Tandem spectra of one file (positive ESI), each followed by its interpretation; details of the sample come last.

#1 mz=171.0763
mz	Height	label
96.0685	100
125.0712	60	C6H9N2O+ (loss of CH2O2)
95.0607	60	C5H7N2+ (loss of C2H4O3)
97.0752	27	C5H9N2+ (loss of C2H2O3)
171.0748	18	C7H11N2O3+ precursor
81.0447	13	C4H5N2+ (loss of C3H6O3)
128.0701	10	C6H10NO2+ (loss of HNCO)
153.0669	6	C7H9N2O2+ (loss of H2O)
126.0732	6
82.0650	6	C5H8N+ (loss of C2H3NO3)
96.0447	4	C5H6NO+ (loss of C2H5NO2)
109.0758	4
108.0439	3
107.0071	3
152.0723	3
123.0559	2
131.0022	2
137.0155	2
What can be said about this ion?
[M+H]+ of C7H10N2O3; best candidate, uncertain: 1-methyl-5-imidazolelactic acid, Cn1cncc1CC(O)C(=O)O. Class: Azoles. Observed at 0.3 min.
Ranked candidates for C7H10N2O3 [M+H]+: 1-methyl-5-imidazolelactic acid, Cn1cncc1CC(O)C(=O)O: 0.62; 2-hydroxy-3-(1-methylimidazol-4-yl)propanoic acid, Cn1cnc(CC(O)C(=O)O)c1: 0.07; none of these: 0.31

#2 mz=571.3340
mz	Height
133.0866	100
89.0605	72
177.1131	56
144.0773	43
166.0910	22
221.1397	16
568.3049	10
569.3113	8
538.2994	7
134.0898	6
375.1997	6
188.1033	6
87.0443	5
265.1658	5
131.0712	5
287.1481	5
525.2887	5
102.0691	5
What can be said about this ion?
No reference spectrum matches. Formula: undetermined. Fragments with one fitting formula: 133.0866 C6H13O3+, 87.0443 C4H7O2+. Commonly read as 133.0866 (polyethylene glycol unit), though other structures fit. Observed at 2.8 min.

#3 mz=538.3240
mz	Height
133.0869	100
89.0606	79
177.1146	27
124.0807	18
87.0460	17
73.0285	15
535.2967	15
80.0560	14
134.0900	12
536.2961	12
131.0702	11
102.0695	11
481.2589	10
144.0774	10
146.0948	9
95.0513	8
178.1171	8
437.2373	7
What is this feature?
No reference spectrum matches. Formula: undetermined. Fragments with one fitting formula: 131.0702 C6H11O3+, 73.0285 C3H5O2+. Observed at 2.8 min.

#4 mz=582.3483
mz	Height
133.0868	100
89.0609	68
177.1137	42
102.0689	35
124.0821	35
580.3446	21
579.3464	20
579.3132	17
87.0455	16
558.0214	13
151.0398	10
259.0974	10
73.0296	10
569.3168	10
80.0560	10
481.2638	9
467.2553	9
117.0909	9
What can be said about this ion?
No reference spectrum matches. Formula: undetermined. Fragments with one fitting formula: 117.0909 C6H13O2+. Observed at 2.9 min.

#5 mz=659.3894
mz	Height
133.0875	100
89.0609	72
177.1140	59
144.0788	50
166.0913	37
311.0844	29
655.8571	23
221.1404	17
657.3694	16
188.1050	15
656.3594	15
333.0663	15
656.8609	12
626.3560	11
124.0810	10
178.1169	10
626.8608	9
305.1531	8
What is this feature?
Ion formula probably C32H51N8O7+. This spectrum alone may not be enough to confirm it. Observed at 2.9 min.

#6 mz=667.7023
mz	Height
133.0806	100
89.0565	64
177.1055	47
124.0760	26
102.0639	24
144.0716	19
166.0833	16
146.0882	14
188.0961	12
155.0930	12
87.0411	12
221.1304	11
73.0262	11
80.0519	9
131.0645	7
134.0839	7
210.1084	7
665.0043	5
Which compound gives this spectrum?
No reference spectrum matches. Formula: undetermined. Fragments with one fitting formula: 155.0930 C6H11N4O+, 124.0760 C7H10NO+. Observed at 3.0 min.

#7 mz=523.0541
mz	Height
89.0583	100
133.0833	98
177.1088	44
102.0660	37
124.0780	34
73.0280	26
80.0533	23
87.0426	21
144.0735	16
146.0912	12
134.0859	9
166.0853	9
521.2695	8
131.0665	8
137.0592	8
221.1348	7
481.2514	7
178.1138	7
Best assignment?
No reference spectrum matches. Formula: undetermined. Fragments with one fitting formula: 102.0660 C3H8N3O+, 73.0280 C3H5O2+. Observed at 3.0 min.

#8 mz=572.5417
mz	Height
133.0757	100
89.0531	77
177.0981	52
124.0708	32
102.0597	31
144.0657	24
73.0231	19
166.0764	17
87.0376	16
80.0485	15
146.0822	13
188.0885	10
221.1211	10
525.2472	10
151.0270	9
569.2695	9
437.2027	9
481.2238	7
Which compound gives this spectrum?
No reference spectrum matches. Formula: undetermined. Fragments with one fitting formula: 144.0657 C6H10NO3+, 133.0757 C8H9N2+. Observed at 3.1 min.
